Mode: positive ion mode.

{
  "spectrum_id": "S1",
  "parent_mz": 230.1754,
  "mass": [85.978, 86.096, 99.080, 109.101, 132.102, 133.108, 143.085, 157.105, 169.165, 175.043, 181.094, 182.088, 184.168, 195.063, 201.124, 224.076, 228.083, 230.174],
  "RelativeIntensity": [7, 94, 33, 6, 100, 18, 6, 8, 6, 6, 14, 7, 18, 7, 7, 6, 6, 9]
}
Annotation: C12H24NO3+; most likely C12H23NO3 as [M+H]+. No structure assigned. Class: Carboxylic acids and derivatives. This scan alone may not settle the call. Retention 192 s.
Annotated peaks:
230.174: precursor
184.168: C11H22NO+ (CH2O2 lost)
132.102: C6H14NO2+ (C6H10O lost)
109.101: C8H13+ (C4H11NO3 lost)
99.080: C6H11O+ (C6H13NO2 lost)
86.096: C5H12N+ (C7H12O3 lost)

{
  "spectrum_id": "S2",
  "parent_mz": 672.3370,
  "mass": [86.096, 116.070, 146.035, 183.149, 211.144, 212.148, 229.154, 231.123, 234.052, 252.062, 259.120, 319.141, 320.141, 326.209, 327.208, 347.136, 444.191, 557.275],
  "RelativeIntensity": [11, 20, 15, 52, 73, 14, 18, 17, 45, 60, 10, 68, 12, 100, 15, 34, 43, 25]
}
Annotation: By mass alone: 116.070 C5H10NO2+, 86.096 C5H12N+. Retention 186 s.

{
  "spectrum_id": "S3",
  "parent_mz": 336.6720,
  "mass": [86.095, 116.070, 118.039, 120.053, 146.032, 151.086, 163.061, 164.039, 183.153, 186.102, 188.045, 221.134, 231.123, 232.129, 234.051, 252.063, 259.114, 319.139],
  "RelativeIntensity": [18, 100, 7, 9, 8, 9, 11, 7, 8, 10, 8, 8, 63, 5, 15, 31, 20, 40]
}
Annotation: By mass alone: 116.070 C5H10NO2+, 86.095 C5H12N+. Retention 185 s.

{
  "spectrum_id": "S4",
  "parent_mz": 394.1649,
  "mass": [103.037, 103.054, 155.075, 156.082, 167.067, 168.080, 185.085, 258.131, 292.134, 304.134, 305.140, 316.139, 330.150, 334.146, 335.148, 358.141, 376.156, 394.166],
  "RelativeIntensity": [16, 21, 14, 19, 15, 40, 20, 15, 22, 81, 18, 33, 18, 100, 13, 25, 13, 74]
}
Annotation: Tentative composition C23H24NO5+. Retention 191 s.
Annotated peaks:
394.166: precursor
376.156: C23H22NO4+ (H2O lost)
334.146: C21H20NO3+ (C2H4O2 lost)
330.150: C22H20NO2+ (CH2O2 + H2O lost)
304.134: C20H18NO2+ (C3H6O3 lost)
292.134: C19H18NO2+ (C4H6O3 lost)
185.085: C12H11NO+•
168.080: C12H10N+
156.082: C11H10N+
103.054: C8H7+

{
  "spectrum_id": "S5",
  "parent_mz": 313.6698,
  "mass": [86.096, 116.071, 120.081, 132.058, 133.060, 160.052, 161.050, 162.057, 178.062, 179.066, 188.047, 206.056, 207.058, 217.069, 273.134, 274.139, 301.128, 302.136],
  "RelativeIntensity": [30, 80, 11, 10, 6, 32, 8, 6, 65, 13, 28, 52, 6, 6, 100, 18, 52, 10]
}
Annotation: By mass alone: 86.096 C5H12N+. Retention 187 s.

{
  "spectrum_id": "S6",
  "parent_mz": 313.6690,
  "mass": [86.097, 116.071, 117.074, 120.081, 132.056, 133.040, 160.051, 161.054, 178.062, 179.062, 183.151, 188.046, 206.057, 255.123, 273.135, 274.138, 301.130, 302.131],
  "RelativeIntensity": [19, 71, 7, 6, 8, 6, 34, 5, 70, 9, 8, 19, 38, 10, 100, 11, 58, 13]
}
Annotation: By mass alone: 86.097 C5H12N+. Retention 188 s.

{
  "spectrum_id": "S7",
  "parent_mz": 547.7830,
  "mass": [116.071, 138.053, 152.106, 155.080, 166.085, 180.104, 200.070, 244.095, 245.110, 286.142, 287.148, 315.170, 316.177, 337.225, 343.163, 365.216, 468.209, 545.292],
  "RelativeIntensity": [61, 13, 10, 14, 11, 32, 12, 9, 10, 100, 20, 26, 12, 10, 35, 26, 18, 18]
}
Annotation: By mass alone: 116.071 C5H10NO2+. Retention 195 s.

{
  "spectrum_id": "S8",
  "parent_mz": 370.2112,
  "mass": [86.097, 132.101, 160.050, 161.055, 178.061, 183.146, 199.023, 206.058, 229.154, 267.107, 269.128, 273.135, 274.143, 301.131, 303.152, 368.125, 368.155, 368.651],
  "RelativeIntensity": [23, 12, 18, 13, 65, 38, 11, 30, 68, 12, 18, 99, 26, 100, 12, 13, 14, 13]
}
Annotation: By mass alone: 86.097 C5H12N+. Retention 206 s.

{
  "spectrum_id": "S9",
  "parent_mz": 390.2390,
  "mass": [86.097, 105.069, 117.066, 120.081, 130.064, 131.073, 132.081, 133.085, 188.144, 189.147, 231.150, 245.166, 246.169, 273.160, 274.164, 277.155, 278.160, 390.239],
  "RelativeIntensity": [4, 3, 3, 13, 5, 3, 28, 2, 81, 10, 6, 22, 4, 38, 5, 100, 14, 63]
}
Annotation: Tentative composition C21H32N3O4+. Retention 185 s.
Annotated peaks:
390.239: precursor
277.155: C15H21N2O3+ (C6H11NO lost)
273.160: C16H21N2O2+ (C5H11NO2 lost)
245.166: C15H21N2O+ (C6H11NO3 lost)
231.150: C14H19N2O+ (C7H13NO3 lost)
188.144: C13H18N+
132.081: C9H10N+
130.064: C9H8N+
120.081: C8H10N+

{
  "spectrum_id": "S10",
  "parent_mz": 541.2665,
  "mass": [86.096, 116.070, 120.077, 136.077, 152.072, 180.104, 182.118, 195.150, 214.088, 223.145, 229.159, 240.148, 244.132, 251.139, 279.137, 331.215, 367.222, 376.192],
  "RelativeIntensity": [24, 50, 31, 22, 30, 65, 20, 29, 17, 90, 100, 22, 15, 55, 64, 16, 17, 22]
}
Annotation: By mass alone: 116.070 C5H10NO2+, 86.096 C5H12N+. Retention 187 s.

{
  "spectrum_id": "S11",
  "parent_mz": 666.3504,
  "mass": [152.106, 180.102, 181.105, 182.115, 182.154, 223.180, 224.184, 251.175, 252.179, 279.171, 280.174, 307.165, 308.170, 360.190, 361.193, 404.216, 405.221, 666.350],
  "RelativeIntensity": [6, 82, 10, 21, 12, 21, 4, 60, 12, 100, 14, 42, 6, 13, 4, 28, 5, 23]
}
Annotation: Tentative composition C35H48N5O8+. Retention 192 s.
Annotated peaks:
666.350: precursor
307.165: C16H23N2O4+
279.171: C15H23N2O3+
251.175: C14H23N2O2+
223.180: C13H23N2O+
182.154: C11H20NO+
182.115: C8H14N4O+•
180.102: C10H14NO2+

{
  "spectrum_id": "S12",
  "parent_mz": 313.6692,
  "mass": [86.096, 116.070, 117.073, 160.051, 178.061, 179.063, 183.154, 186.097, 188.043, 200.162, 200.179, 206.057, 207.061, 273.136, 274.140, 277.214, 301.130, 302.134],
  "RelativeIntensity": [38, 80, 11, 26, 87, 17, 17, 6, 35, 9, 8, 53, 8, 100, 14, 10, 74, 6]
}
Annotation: By mass alone: 86.096 C5H12N+. Retention 190 s.

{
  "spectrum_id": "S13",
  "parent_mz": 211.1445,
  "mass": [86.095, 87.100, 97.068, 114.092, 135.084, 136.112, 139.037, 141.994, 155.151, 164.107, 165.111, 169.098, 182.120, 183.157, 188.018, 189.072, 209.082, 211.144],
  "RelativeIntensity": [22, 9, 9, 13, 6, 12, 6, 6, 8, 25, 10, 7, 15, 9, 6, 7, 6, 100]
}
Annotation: C11H19N2O2+; most likely C11H18N2O2 as [M+H]+. No structure assigned. Retention 187 s.

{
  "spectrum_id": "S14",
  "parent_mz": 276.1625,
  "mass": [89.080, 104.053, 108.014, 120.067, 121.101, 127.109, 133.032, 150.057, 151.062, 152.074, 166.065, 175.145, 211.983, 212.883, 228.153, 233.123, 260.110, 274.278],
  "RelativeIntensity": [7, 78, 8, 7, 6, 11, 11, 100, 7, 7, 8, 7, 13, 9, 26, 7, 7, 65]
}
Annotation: Likely Met-C8:0, CCCCCCCC(=O)NC(CCSC)C(=O)O or a close isomer (C13H25NO3S, [M+H]+). Retention 208 s.
Chance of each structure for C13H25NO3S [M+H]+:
Met-C8:0, CCCCCCCC(=O)NC(CCSC)C(=O)O: 49%
not listed: 51%
Annotated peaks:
152.074: C5H14NO2S+ (C8H12O lost)
150.057: C5H12NO2S+ (C8H14O lost)
133.032: C5H9O2S+ (C8H17NO lost)
121.101: C9H13+ (C4H13NO3S lost)
120.067: C4H10NO3+ (C9H16S lost)
104.053: C4H10NS+ (C9H16O3 lost)

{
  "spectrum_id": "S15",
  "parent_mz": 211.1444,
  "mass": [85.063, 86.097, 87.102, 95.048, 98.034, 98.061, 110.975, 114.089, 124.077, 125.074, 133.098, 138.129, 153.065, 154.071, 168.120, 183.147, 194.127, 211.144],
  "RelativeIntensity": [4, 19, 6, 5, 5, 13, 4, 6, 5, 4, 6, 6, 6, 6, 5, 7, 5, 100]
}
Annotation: Tentatively Cyclo(proline-leucine), CC(C)CC1NC(=O)C2CCCN2C1=O or a related isomer (C11H18N2O2, [M+H]+). Retention 191 s.

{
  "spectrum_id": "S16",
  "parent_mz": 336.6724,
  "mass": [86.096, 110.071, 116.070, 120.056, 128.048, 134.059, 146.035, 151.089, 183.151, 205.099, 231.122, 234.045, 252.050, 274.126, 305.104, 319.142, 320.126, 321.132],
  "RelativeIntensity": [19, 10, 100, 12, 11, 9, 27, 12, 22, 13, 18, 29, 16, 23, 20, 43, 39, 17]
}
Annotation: By mass alone: 116.070 C5H10NO2+, 86.096 C5H12N+. Retention 186 s.

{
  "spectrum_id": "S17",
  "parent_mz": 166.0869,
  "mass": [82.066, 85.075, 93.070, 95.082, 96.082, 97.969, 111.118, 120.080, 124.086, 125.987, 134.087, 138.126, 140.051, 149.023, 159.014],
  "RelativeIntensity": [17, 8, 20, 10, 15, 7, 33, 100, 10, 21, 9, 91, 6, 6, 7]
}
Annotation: C9H12NO2+; most likely C9H11NO2 as [M+H]+. No structure assigned. Some main peaks are unassigned, so the spectrum may be mixed. Retention 196 s.

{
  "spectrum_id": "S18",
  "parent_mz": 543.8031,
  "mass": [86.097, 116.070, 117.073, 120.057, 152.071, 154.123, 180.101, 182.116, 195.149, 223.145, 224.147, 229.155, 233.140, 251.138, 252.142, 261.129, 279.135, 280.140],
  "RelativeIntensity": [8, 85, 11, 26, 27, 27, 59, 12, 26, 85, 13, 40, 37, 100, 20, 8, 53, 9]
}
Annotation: By mass alone: 116.070 C5H10NO2+, 86.097 C5H12N+. Retention 185 s.

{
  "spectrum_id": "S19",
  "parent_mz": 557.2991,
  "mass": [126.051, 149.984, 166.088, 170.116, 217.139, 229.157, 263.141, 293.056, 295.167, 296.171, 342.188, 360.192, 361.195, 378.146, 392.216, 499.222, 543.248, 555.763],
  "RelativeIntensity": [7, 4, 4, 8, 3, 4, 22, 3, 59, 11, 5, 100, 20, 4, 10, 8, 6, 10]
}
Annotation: C29H41N4O7+; most likely C29H40N4O7 as [M+H]+. No structure assigned. Retention 204 s.
Annotated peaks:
499.222: C25H31N4O7+ (C4H10 lost)
392.216: C20H30N3O5+ (C9H11NO2 lost)
360.192: C19H26N3O4+ (C10H15NO3 lost)
295.167: C15H23N2O4+
166.088: C9H12NO2+

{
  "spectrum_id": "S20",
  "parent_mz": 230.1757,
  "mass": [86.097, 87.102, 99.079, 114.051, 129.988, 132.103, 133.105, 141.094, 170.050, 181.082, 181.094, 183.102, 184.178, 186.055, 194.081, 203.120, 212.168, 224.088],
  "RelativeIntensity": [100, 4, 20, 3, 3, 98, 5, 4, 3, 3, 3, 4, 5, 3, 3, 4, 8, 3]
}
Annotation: C12H24NO3+; most likely C12H23NO3 as [M+H]+. No structure assigned. Class: Carboxylic acids and derivatives. This scan alone may not settle the call. Retention 191 s.
Annotated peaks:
132.103: C6H14NO2+ (C6H10O lost)
86.097: C5H12N+ (C7H12O3 lost)

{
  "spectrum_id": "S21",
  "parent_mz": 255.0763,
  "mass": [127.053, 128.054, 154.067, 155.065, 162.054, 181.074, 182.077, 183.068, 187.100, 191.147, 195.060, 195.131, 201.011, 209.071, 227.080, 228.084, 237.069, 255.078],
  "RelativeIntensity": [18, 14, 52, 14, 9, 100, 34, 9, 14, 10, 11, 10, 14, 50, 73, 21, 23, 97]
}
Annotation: Composition C14H11N2O3+; not identified further. This scan alone may not settle the call. Retention 190 s.

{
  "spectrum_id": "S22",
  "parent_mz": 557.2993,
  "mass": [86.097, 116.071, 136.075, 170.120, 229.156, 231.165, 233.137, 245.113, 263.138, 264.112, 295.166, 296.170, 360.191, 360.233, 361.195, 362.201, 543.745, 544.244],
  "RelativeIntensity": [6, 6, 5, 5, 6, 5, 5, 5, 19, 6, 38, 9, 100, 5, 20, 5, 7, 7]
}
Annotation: C29H41N4O7+; most likely C29H40N4O7 as [M+H]+. No structure assigned. Retention 202 s.
Annotated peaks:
360.233: C25H30NO+ (C4H11N3O6 lost)
360.191: C19H26N3O4+ (C10H15NO3 lost)
295.166: C15H23N2O4+
264.112: C16H14N3O+
263.138: C14H19N2O3+
245.113: C10H17N2O5+
229.156: C11H21N2O3+
136.075: C8H10NO+
116.071: C5H10NO2+
86.097: C5H12N+

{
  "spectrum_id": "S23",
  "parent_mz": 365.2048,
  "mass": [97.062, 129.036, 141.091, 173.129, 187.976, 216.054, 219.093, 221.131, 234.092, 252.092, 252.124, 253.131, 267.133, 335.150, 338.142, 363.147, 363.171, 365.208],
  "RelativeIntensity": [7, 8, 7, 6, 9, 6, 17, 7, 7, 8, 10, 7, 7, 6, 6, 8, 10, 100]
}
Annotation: Composition C17H30N2NaO5+; not identified further. This ion alone may not settle the call. Retention 210 s.

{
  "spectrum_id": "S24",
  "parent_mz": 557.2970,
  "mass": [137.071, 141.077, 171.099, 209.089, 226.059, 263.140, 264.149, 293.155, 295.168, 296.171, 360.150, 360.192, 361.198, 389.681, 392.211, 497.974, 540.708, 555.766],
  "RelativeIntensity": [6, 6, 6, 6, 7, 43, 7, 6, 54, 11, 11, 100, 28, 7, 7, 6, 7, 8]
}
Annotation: Tentative composition C29H41N4O7+. Retention 204 s.
Annotated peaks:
392.211: C27H26N3+ (C2H15NO7 lost)
360.192: C19H26N3O4+ (C10H15NO3 lost)
293.155: C20H21O2+
264.149: C17H18N3+
263.140: C14H19N2O3+
209.089: C5H13N4O5+
141.077: C5H9N4O+
137.071: C7H9N2O+

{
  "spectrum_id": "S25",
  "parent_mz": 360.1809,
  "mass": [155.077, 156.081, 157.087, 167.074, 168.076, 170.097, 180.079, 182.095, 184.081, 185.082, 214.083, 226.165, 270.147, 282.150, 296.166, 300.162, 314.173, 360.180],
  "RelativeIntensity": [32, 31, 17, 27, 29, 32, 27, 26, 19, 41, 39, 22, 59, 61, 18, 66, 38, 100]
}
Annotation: C20H26NO5+; most likely C20H25NO5 as [M+H]+. No structure assigned. Retention 192 s.
Annotated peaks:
360.180: precursor
300.162: C18H22NO3+ (C2H4O2 lost)
296.166: C19H22NO2+ (CH2O2 + H2O lost)
282.150: C18H20NO2+ (C2H6O3 lost)
270.147: C17H20NO2+ (C3H6O3 lost)
214.083: C10H14O5+•
185.082: C9H13O4+ (C11H13NO lost)
182.095: C13H12N+ (C7H14O5 lost)
180.079: C10H12O3+•
170.097: C12H12N+ (C8H14O5 lost)
167.074: C12H9N+•
157.087: C8H13O3+
156.081: C11H10N+

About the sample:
Organism listed for the study: Homo sapiens
Instrument: maXis
Medium: tryptic soy broth
Method: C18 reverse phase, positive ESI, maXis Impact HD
Strain: Actinomyces graevenitzii C83
Material: culture supernatant
Extract: SPE, 100% methanol elution
Setting: anaerobic
Study: HMP cultures full set
Repository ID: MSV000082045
